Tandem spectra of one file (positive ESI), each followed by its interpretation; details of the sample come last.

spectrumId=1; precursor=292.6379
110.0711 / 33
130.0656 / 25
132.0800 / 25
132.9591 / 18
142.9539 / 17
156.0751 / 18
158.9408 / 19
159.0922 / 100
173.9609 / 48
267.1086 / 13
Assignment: No confident match or formula. It comes off at 1.1 min.

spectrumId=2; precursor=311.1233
91.0534 / 13 C7H7+
119.0487 / 19 C8H7O+
136.0751 / 100 C8H10NO+
137.0782 / 9
Assignment: Tentatively tyrosylglutamic acid, NC(Cc1ccc(O)cc1)C(=O)NC(CCC(=O)O)C(=O)O or a related isomer (C14H18N2O6, [M+H]+). Likely class: Carboxylic acids and derivatives. Estimated probability 0.69. It comes off at 0.5 min.
Chance of each structure for C14H18N2O6 [M+H]+: tyrosylglutamic acid, NC(Cc1ccc(O)cc1)C(=O)NC(CCC(=O)O)C(=O)O 0.69; something else 0.31

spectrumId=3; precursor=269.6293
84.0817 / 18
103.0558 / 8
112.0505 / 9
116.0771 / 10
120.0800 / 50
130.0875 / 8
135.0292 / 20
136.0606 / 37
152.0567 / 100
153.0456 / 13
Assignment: Unknown. It comes off at 0.9 min.

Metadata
Species: Pseudomonas aeruginosa
Acquired on: impact
Study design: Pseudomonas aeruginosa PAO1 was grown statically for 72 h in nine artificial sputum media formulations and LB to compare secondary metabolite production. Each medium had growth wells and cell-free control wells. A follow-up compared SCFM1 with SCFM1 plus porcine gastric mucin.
Run details: medium: ASMDM artificial sputum medium; porcine gastric mucin % w/v: 1; time: 72 h; setting: static 24-well plate, 37 C; strain: PAO1
Dataset: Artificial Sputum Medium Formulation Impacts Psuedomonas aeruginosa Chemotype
